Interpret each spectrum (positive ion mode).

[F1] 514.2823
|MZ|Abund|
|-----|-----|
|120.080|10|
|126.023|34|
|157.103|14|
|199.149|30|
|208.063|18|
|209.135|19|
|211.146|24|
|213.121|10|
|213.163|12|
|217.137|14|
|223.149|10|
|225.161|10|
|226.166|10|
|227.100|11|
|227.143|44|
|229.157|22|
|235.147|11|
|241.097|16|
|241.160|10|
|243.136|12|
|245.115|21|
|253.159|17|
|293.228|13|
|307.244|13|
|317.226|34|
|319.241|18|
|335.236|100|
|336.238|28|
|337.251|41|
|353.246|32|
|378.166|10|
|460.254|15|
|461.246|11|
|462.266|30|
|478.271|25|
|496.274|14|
Ion formula C26H44NO7S+; adduct and structure open. Eluted at 414 s.

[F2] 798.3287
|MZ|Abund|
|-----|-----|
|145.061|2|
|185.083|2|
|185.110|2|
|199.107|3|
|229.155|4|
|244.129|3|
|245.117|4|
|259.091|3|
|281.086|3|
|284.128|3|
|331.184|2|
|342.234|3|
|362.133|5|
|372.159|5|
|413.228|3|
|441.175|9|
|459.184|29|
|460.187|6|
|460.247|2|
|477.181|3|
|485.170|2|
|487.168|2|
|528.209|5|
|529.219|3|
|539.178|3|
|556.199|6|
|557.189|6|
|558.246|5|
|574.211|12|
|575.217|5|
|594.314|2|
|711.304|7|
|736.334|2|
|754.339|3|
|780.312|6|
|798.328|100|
Ion C35H49N7NaO13+, likely [M+Na]+ of C35H49N7O13; structure open. Another ion of the same compound would help confirm this. Eluted at 469 s.
Fragment ions: m/z 798.328 C35H49N7NaO13+ precursor; m/z 754.339 C34H49N7NaO11+; m/z 736.334 C34H47N7NaO10+; m/z 229.155 C11H21N2O3+; m/z 145.061 C5H9N2O3+

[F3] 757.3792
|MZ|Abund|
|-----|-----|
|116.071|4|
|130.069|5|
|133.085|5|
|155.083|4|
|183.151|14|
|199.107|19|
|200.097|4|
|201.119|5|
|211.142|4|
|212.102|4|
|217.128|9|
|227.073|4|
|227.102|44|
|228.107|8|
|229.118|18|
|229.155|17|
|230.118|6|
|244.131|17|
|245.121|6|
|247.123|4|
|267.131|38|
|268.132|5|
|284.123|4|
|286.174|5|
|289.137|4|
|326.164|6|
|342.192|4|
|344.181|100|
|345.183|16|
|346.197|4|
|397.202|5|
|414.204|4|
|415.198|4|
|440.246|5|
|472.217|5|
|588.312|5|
Best ion formula, uncertain: C37H53N6O11+. Eluted at 408 s.
Fragment ions: m/z 472.217 C22H34NO10+; m/z 414.204 C22H28N3O5+; m/z 326.164 C17H20N5O2+; m/z 286.174 C8H24N5O6+; m/z 267.131 C8H19N4O6+; m/z 247.123 C17H15N2+; m/z 244.131 C10H18N3O4+; m/z 230.118 C14H16NO2+; m/z 229.155 C11H21N2O3+; m/z 229.118 C10H17N2O4+; m/z 211.142 C6H19N4O4+; m/z 199.107 C7H13N5O2+•; m/z 116.071 C5H10NO2+

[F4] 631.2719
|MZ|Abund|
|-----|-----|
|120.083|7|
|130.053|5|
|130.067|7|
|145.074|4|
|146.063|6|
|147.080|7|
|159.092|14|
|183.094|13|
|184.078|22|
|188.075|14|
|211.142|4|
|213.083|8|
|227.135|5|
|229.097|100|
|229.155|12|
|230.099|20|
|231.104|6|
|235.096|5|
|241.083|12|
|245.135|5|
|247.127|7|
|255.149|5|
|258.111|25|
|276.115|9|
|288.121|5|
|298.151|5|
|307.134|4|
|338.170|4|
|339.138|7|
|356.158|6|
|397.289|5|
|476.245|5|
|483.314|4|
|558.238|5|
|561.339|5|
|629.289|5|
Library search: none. No confident formula. Small ions: 159.092 C10H11N2+, 130.067 C9H8N+. Eluted at 478 s.

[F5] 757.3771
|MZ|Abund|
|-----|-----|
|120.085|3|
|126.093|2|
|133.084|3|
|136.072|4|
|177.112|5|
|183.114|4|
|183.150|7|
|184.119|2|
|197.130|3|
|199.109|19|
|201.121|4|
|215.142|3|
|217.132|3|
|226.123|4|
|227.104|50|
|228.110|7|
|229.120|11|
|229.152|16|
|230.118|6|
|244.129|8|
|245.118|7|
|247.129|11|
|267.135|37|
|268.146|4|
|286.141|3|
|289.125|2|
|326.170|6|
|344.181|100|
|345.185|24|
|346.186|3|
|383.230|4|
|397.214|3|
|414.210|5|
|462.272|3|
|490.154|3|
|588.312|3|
Best ion formula, uncertain: C37H53N6O11+. Eluted at 409 s.
Fragment ions: m/z 268.146 C16H18N3O+; m/z 267.135 C13H19N2O4+; m/z 247.129 C10H19N2O5+; m/z 245.118 C15H17O3+; m/z 230.118 C14H16NO2+; m/z 226.123 C15H16NO+; m/z 199.109 C9H15N2O3+; m/z 183.150 C10H19N2O+

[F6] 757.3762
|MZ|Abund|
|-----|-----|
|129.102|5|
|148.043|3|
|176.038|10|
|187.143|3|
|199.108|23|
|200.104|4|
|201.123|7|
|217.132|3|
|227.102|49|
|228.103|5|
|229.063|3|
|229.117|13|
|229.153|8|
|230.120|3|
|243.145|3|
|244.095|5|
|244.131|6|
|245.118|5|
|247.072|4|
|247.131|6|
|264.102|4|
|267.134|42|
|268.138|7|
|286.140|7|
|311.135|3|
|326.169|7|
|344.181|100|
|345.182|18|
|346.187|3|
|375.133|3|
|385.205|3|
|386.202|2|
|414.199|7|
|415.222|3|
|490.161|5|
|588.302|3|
Best ion formula, uncertain: C37H53N6O11+. Eluted at 412 s.
Fragment ions: m/z 490.161 C21H24N5O9+; m/z 326.169 C10H24N5O7+; m/z 286.140 C12H20N3O5+; m/z 267.134 C13H19N2O4+; m/z 245.118 C15H17O3+; m/z 244.131 C10H18N3O4+; m/z 229.117 C8H15N5O3+•; m/z 199.108 C9H15N2O3+; m/z 129.102 C6H13N2O+

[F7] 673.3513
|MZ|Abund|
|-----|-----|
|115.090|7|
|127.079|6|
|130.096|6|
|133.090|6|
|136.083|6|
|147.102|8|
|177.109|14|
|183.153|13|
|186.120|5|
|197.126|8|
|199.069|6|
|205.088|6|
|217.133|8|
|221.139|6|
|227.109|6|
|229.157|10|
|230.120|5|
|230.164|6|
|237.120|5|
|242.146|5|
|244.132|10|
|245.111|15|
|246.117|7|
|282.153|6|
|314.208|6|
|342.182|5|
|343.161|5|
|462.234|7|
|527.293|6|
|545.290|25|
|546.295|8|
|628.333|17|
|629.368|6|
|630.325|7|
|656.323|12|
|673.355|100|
Ion C31H50N6NaO9+, likely [M+Na]+ of C31H50N6O9; structure open. This scan alone may not settle the call. Eluted at 406 s.
Fragment ions: m/z 673.355 C31H50N6NaO9+ precursor; m/z 630.325 C30H47N4NaO9+•; m/z 629.368 C30H50N6NaO7+; m/z 628.333 C30H47N5NaO8+; m/z 527.293 C24H44N2NaO9+; m/z 246.117 C6H17N5NaO4+; m/z 244.132 C13H19NNaO2+; m/z 242.146 C6H20N5O5+; m/z 237.120 C7H17N4O5+; m/z 230.164 C12H21N3Na+; m/z 230.120 C14H16NO2+; m/z 229.157 C14H22NaO+; m/z 217.133 C11H18N2NaO+; m/z 147.102 C7H15O3+

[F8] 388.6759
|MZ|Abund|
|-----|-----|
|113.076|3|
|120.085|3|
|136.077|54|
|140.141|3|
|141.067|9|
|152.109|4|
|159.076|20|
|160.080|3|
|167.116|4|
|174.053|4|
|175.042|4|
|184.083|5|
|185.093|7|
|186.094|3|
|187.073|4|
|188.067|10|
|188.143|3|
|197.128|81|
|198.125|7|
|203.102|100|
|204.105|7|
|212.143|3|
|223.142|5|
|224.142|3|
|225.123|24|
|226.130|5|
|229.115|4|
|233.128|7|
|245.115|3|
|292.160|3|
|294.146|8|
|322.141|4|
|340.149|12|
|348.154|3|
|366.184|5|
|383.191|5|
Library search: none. No confident formula. Small ions: 159.076 C6H11N2O3+, 136.077 C8H10NO+. Possible markers: 136.077 (tyrosine immonium). Eluted at 427 s.

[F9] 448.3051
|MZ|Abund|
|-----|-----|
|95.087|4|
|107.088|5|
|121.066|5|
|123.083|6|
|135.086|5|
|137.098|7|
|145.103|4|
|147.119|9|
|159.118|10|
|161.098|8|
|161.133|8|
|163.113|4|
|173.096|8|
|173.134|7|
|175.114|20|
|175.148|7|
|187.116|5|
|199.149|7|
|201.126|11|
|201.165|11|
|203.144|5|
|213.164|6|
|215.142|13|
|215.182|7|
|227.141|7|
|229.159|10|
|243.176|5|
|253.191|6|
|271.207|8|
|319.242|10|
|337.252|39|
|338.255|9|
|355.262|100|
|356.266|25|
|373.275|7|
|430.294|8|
Best ion formula, uncertain: C26H42NO5+. Another ion of the same compound would help confirm this. Eluted at 463 s.

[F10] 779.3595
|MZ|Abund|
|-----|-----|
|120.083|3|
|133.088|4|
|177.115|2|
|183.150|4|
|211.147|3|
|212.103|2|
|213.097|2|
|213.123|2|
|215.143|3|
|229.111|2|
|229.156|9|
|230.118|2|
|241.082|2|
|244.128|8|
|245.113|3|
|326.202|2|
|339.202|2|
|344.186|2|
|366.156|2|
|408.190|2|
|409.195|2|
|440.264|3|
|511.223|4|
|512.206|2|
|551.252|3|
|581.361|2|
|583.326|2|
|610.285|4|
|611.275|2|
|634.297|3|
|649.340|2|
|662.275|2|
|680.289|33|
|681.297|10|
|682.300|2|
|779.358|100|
Best ion formula, uncertain: C37H52N6NaO11+. Another ion of the same compound would help confirm this. Eluted at 411 s.
Fragment ions: m/z 779.358 C37H52N6NaO11+ precursor; m/z 680.289 C32H43N5NaO10+; m/z 244.128 C8H19N3NaO4+; m/z 215.143 C15H19O+; m/z 213.123 C10H17N2O3+; m/z 183.150 C10H19N2O+; m/z 177.115 C9H13N4+

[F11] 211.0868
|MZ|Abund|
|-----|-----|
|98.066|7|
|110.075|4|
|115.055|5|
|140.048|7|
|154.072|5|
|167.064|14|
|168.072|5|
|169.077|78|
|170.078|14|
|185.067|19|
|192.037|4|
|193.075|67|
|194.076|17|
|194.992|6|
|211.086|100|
Ion formula C13H11N2O+; adduct and structure open. This scan alone may not settle the call. Eluted at 440 s.

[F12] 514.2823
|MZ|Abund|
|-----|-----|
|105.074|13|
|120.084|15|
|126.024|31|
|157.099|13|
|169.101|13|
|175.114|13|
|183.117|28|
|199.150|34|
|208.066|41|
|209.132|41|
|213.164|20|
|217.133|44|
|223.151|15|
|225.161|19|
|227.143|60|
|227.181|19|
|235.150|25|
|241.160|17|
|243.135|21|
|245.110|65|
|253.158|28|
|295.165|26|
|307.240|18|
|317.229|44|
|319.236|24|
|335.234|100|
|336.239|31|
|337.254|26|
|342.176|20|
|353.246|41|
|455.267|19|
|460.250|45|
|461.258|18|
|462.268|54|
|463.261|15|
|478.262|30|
Ion formula C26H44NO7S+; adduct and structure open. Likely class: Steroids and steroid derivatives. Eluted at 478 s.
Fragment ions: m/z 478.262 C26H40NO5S+; m/z 461.258 C23H41O7S+; m/z 460.250 C23H40O7S+•; m/z 342.176 C17H28NO4S+; m/z 337.254 C24H33O+; m/z 317.229 C24H29+; m/z 241.160 C17H21O+; m/z 235.150 C18H19+; m/z 227.181 C17H23+; m/z 227.143 C16H19O+; m/z 213.164 C16H21+; m/z 208.066 C7H14NO4S+; m/z 199.150 C15H19+; m/z 183.117 C14H15+; m/z 169.101 C13H13+; m/z 105.074 C5H13S+
Possible structures for C26H43NO7S [M+H]+ (probability): CC(CCC(=O)NCCS(=O)(=O)O)C1CCC2C3C(=CC(O)C12C)C1(C)CCC(O)CC1CC3O, p=0.27; CC(CCC(=O)NCCS(=O)(=O)O)C1CCC23C4C(CC(O)C12C)C1(C)CCC(O)CC1CC43O, p=0.05; something else, p=0.68

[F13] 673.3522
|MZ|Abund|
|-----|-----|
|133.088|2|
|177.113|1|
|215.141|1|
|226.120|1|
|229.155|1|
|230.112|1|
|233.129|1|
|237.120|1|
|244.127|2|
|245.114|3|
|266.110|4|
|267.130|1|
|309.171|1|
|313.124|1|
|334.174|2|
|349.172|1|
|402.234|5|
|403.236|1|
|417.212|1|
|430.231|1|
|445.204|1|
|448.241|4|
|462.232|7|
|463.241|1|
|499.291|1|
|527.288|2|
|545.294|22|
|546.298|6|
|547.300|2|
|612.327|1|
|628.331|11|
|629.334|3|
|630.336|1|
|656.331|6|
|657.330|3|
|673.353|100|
Ion C31H50N6NaO9+, likely [M+Na]+ of C31H50N6O9; structure open. Eluted at 412 s.
Fragment ions: m/z 673.353 C31H50N6NaO9+ precursor; m/z 656.331 C31H47N5NaO9+; m/z 628.331 C30H47N5NaO8+; m/z 267.130 C8H19N4O6+; m/z 237.120 C7H17N4O5+; m/z 226.120 C10H16N3O3+; m/z 215.141 C13H20NaO+

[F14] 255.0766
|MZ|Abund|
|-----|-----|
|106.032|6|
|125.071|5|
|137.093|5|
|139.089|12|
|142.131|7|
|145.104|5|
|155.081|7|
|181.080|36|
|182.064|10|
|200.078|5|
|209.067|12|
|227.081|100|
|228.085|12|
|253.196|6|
Ion formula C14H11N2O3+; adduct and structure open. This scan alone may not settle the call. Eluted at 423 s.

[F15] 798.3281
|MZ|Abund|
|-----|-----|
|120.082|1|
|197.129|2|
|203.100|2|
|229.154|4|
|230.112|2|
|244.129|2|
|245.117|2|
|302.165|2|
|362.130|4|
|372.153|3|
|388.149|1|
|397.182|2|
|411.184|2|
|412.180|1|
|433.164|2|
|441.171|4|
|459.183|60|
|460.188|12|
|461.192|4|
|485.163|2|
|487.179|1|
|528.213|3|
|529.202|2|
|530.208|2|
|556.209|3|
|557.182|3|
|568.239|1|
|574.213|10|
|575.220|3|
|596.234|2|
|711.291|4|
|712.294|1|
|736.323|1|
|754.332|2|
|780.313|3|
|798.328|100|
Ion C35H49N7NaO13+, likely [M+Na]+ of C35H49N7O13; structure open. Likely class: Polypeptides. Another ion of the same compound would help confirm this. Eluted at 427 s.
Fragment ions: m/z 798.328 C35H49N7NaO13+ precursor; m/z 229.154 C9H22N2NaO3+

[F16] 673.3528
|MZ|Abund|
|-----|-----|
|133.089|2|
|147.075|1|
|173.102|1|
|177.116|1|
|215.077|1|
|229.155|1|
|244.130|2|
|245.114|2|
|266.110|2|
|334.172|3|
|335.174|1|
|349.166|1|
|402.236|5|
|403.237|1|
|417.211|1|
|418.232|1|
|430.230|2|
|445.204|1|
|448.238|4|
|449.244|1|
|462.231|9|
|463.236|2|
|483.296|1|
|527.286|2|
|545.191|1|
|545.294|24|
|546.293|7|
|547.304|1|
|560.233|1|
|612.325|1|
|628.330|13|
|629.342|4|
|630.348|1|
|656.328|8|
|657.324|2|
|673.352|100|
Ion C31H50N6NaO9+, likely [M+Na]+ of C31H50N6O9; structure open. Eluted at 414 s.
Fragment ions: m/z 673.352 C31H50N6NaO9+ precursor; m/z 657.324 C30H46N6NaO9+; m/z 656.328 C31H47N5NaO9+; m/z 629.342 C30H48N5NaO8+•; m/z 462.231 C28H32NO5+; m/z 266.110 C7H16N5O6+; m/z 244.130 C10H18N3O4+; m/z 229.155 C11H21N2O3+

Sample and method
Species: Cutibacterium acnes
MS platform: maXis
Study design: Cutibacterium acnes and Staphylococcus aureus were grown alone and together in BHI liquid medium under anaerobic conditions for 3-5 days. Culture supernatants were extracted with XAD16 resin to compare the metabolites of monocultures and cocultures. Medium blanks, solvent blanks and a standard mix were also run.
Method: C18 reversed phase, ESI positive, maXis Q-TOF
Treatment: monoculture
Strain: KPA171202
Setting: anaerobic culture
Material: culture supernatant XAD16 extract
Medium: BHI liquid medium
Project: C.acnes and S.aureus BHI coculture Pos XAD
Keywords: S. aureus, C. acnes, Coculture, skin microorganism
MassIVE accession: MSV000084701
